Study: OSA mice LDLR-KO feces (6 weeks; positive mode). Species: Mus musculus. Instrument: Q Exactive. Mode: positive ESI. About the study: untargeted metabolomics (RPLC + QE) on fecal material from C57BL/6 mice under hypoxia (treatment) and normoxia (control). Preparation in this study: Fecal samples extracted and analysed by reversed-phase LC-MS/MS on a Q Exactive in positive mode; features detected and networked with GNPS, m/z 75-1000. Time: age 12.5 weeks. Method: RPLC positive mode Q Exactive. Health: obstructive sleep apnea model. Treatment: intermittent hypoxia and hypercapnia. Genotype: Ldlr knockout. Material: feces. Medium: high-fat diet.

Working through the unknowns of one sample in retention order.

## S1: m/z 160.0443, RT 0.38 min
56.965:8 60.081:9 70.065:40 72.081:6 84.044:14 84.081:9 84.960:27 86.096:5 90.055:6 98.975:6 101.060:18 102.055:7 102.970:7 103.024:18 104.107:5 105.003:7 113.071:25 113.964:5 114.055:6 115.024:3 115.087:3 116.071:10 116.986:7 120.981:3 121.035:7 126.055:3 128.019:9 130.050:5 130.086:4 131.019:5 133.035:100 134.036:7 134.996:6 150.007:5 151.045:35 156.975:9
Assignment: Precursor loses HCN to 133.035. Fragments with one fitting formula: 114.055 C5H8NO2+, 102.055 C4H8NO2+, 90.055 C3H8NO2+, 84.081 C5H10N+, 84.044 C4H6NO+, 72.081 C4H10N+, 70.065 C4H8N+. Often a marker: 70.065 (proline immonium); isomers are possible.

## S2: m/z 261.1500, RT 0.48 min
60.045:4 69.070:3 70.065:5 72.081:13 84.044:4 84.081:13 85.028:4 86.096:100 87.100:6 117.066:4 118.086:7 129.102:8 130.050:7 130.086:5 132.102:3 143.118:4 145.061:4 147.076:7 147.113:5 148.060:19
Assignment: Unassigned.

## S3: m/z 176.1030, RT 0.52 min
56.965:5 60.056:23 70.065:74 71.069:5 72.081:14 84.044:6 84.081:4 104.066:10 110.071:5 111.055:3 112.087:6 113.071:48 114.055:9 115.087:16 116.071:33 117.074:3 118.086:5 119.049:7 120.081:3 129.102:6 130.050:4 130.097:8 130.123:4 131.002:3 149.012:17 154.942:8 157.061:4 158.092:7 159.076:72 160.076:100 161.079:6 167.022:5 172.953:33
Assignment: [M+H]+ of C6H13N3O3; best candidate, uncertain: Citrulline, NC(=O)NCCCC(N)C(=O)O. (p = 0.57).
Annotated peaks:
- 159.076 = C6H11N2O3+
- 158.092 = C6H12N3O2+
- 130.097 = C5H12N3O+
- 130.050 = C5H8NO3+
- 118.086 = C5H12NO2+
- 116.071 = C5H10NO2+
- 115.087 = C5H11N2O+
- 114.055 = C5H8NO2+
- 113.071 = C5H9N2O+
- 112.087 = C5H10N3+
- 110.071 = C5H8N3+
- 84.081 = C5H10N+
- 84.044 = C4H6NO+
- 72.081 = C4H10N+
- 70.065 = C4H8N+
Chance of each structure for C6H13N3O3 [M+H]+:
- Citrulline, NC(=O)NCCCC(N)C(=O)O (0.57)
- not listed (0.43)
